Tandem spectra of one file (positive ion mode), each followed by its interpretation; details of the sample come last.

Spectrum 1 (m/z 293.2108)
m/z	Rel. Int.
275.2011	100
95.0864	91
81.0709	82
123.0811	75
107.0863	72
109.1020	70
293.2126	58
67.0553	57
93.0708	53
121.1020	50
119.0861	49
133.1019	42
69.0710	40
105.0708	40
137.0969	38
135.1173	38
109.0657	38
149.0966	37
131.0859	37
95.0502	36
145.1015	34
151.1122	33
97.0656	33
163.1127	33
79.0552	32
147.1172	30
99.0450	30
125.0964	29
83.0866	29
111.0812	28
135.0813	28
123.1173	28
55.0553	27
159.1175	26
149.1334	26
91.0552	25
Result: Losses from the precursor: H2O to 275.2011. Fragment formulas: 95.0864 C7H11+, 81.0709 C6H9+. C18H29O3+; most likely C18H28O3 as [M+H]+. No structure assigned. Likely class: Fatty Acyls. Confidence 0.84. Eluted at 541 s.

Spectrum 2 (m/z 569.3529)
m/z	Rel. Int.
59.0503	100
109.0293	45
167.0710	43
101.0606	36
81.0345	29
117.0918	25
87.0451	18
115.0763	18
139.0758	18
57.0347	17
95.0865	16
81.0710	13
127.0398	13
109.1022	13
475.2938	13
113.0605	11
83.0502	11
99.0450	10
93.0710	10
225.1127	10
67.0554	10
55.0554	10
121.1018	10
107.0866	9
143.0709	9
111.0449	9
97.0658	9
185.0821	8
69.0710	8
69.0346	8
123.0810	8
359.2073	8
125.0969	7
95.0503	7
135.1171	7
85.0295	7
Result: Fragments: 167.0710 C9H11O3+, 117.0918 C6H13O2+, 109.0293 C6H5O2+, 101.0606 C5H9O2+, 81.0345 C5H5O+, 59.0503 C3H7O+. C27H53O12+; most likely C27H52O12 as [M+H]+. No structure assigned. Confidence 0.72. Eluted at 549 s.

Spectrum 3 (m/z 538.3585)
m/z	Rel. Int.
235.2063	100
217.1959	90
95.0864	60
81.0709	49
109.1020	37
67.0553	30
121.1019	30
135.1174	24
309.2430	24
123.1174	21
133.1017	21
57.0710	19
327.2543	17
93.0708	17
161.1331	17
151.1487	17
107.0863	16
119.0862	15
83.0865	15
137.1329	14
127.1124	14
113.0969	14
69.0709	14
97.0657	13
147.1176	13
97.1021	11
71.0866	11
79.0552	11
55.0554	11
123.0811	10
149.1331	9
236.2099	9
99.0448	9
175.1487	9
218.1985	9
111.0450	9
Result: Fragments: 235.2063 C16H27O+, 217.1959 C16H25+. C26H52NO10+; most likely C26H48O10 as [M+NH4]+. No structure assigned. Confidence 0.78. Eluted at 544 s.

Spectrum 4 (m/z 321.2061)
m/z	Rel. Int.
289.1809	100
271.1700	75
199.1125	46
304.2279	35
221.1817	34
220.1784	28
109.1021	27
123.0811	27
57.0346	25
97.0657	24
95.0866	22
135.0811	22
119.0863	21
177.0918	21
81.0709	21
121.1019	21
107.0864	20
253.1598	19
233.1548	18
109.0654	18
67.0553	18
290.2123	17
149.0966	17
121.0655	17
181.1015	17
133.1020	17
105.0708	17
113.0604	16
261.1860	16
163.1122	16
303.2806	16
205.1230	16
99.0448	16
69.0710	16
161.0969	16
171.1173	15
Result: Losses from the precursor: CH4O to 289.1809, C2H4O2 to 261.1860. Fragments: 289.1809 C18H25O3+, 271.1700 C18H23O2+, 109.1021 C8H13+. A weak lead: FA 18:5;O2 methyl ester, C19H28O4, [M+H]+. Confidence 0.50. Eluted at 548 s.

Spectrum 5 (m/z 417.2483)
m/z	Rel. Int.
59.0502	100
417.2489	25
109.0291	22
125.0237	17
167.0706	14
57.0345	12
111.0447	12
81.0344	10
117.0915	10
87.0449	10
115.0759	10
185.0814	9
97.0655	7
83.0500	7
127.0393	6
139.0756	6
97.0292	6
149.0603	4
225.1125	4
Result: Assigned ions: 167.0706 C9H11O3+, 125.0237 C6H5O3+, 111.0447 C6H7O2+, 109.0291 C6H5O2+, 59.0502 C3H7O+, 57.0345 C3H5O+. Tentative composition C21H37O8+. Confidence 0.61. Eluted at 535 s.

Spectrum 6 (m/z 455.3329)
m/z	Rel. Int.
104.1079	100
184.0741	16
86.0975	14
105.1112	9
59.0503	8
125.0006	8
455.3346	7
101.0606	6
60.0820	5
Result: Small ions: 104.1079 C5H14NO+, 101.0606 C5H9O2+, 86.0975 C5H12N+. Eluted at 539 s.

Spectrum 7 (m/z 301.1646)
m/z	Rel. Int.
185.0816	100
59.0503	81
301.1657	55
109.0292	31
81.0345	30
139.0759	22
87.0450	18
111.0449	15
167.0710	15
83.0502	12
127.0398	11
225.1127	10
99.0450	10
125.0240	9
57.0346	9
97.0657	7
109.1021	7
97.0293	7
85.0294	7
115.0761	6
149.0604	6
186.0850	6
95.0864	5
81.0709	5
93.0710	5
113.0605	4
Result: Assigned ions: 185.0816 C9H13O4+, 109.0292 C6H5O2+, 81.0345 C5H5O+, 59.0503 C3H7O+. C15H25O6+; most likely C15H24O6 as [M+H]+. No structure assigned. Confidence 0.80. Eluted at 549 s.
Chance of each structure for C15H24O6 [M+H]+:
- CC1(C)OC2C3OC(C)(C)OC3C3OC(C)(C)OC3C2O1 (14%)
- C=CCOCC1OC2OC(C)(C)OC2C2OC(C)(C)OC12 (4%)
- something else (82%)

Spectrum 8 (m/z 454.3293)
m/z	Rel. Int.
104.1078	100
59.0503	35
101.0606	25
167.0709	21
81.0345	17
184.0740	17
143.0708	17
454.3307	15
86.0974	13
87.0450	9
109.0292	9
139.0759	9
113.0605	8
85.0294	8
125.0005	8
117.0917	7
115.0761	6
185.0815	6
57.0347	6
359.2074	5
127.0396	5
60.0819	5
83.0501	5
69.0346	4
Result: Probably LPC O-14:0, C22H48NO6P, as [M+H]+. Confidence 0.82. Eluted at 538 s.

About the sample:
Source given for the study: environmental samples
Material: algae extract
Method: laboratory 12
Extract: PPL solid-phase extraction
Dataset: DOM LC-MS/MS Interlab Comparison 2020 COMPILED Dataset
